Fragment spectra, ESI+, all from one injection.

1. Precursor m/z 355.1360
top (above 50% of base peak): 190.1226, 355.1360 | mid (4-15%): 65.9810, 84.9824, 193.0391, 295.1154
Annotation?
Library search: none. Formula: undetermined. Neutral losses: C2H4O2 to 295.1154. Retention 2.3 min.

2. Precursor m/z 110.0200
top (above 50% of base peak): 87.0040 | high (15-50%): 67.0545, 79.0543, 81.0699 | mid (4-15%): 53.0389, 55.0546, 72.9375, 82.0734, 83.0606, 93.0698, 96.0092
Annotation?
Probably not a sample metabolite as such: magnesium adduct ion, MgC2H4N3O+. This scan alone may not settle the call. Retention 2.5 min.

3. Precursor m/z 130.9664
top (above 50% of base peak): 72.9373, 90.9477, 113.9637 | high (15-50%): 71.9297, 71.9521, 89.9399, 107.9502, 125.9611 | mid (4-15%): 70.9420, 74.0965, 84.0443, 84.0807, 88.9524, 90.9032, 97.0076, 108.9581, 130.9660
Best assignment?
Reads as inorganic or metal-containing ion. Retention 2.4 min.

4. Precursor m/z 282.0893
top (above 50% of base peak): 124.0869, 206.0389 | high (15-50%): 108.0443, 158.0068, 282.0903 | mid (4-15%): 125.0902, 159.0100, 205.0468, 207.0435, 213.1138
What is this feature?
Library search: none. Formula: undetermined. Fragments with one fitting formula: 124.0869 C6H10N3+, 108.0443 C6H6NO+. Retention 2.4 min.

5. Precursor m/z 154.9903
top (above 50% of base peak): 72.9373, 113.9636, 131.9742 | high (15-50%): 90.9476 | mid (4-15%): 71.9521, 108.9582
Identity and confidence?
Reads as inorganic or metal-containing ion. Retention 2.3 min.

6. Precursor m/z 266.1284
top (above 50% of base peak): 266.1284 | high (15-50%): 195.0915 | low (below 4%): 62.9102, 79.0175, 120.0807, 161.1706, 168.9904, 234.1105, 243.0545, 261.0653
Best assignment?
Likely formula C16H15N3O ([M+H]+, ion C16H16N3O+). Retention 2.4 min.
Assigned peaks: 79.0175 C5H3O+ | 120.0807 C8H10N+ | 195.0915 C13H11N2+ loss of C3H5NO | 266.1284 C16H16N3O+ (precursor)

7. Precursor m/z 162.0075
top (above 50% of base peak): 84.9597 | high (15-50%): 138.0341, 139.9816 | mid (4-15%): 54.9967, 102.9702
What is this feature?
Reads as inorganic or metal-containing ion. Retention 2.4 min.

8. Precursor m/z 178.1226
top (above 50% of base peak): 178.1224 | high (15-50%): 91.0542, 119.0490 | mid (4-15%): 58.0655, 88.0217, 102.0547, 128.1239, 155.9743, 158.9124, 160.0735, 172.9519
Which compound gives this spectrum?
Ion formula C11H16NO+; adduct and structure open. This scan alone may not settle the call. Retention 2.3 min.
Assigned peaks: 58.0655 C3H8N+ | 91.0542 C7H7+ loss of C4H9NO | 119.0490 C8H7O+ loss of C3H9N | 178.1224 C11H16NO+ (precursor)
Ranked candidates for C11H16NO [M]+: (2-formylphenyl)methyl-trimethylazanium, C[N+](C)(C)Cc1ccccc1C=O: 26% | trimethyl(phenacyl)azanium, C[N+](C)(C)CC(=O)c1ccccc1: 15% | trimethyl-(4-methylbenzoyl)azanium, Cc1ccc(C(=O)[N+](C)(C)C)cc1: 6% | [(E)-2-(4-hydroxyphenyl)ethenyl]-trimethylazanium, C[N+](C)(C)C=Cc1ccc(O)cc1: 4% | (3-formylphenyl)methyl-trimethylazanium, C[N+](C)(C)Cc1cccc(C=O)c1: 4% | none of these: 45%

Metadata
Organism: Homo sapiens
Instrument: Q Exactive
Material: blood plasma
Sampling clock time: 23:15
Time: Visit1
Method: C18 positive mode Q Exactive
Clinical group: sleep deprivation
Extract: methanol-water (4:1)
Project: ONR Primary - Human-Plasma
MassIVE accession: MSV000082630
